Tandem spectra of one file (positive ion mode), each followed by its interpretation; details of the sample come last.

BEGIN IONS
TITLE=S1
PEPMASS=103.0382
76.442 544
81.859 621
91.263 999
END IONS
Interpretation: The ion is C4H7O3+. Possibly formed in the source. Much of the strong signal is not assigned to this ion. RT = 587 s CE 15.

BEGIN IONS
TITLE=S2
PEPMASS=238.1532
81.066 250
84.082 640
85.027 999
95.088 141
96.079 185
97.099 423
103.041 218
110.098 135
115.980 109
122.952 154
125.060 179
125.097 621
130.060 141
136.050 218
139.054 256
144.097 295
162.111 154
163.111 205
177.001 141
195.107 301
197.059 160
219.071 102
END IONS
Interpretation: Reads as multiply charged ion. Another ion of the same compound would help confirm this. RT = 649 s CE 15.

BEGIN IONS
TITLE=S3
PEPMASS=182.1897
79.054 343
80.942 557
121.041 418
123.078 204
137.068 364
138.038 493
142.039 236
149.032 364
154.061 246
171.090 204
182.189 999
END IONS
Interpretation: Best ion formula, uncertain: C12H24N+. This scan alone may not settle the call. Much of the strong signal is not assigned to this ion. RT = 638 s CE 15.

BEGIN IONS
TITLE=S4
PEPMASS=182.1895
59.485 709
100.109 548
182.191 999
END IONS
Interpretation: Best ion formula, uncertain: C12H24N+. This scan alone may not settle the call. Much of the strong signal is not assigned to this ion. RT = 614 s CE 15.

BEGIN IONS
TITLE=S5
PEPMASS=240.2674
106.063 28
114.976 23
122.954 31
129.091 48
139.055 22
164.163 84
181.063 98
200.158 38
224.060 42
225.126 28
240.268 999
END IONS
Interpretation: Best ion formula, uncertain: C16H34N+. Possibly formed in the source. RT = 662 s CE 15.

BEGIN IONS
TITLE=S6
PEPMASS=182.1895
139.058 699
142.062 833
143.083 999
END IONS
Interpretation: The ion is C12H24N+. This scan alone may not settle the call. Much of the strong signal is not assigned to this ion. RT = 682 s CE 15.

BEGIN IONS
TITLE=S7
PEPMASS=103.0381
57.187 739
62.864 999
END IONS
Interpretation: The ion is C4H7O3+. Possibly formed in the source. Much of the strong signal is not assigned to this ion. RT = 578 s CE 15.

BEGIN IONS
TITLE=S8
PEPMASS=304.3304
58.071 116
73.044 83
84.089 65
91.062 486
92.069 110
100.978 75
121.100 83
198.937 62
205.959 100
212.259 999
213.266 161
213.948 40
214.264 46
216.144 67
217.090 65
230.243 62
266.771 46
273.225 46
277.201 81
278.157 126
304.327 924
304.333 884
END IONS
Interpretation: Losses from the precursor: C3H9NO2 to 213.266. Low-mass fragments fit 92.069 C3H10NO2+. RT = 873 s CE 15.

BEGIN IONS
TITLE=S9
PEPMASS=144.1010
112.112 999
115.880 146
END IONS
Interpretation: Best ion formula, uncertain: C7H14NO2+. This scan alone may not settle the call. RT = 582 s CE 15.

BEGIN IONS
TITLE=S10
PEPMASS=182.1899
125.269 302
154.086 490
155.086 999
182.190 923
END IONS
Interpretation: Best ion formula, uncertain: C12H24N+. This scan alone may not settle the call. Much of the strong signal is not assigned to this ion. RT = 691 s CE 15.

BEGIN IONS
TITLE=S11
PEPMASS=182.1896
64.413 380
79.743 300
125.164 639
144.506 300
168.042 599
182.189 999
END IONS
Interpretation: Best ion formula, uncertain: C12H24N+. This scan alone may not settle the call. Much of the strong signal is not assigned to this ion. RT = 726 s CE 15.

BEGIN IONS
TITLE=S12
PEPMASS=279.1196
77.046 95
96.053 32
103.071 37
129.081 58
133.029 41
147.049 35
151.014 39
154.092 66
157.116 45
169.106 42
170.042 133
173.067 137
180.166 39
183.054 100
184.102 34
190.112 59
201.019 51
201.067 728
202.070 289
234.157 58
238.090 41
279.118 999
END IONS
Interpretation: No annotation. RT = 817 s CE 15.

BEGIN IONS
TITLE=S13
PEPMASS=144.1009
52.094 805
58.064 999 C3H8N+
144.102 888 precursor
END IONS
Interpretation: The ion is C7H14NO2+. Another ion of the same compound would help confirm this. RT = 588 s CE 15.

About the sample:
Instrument: Waters SYNAPT G2-S
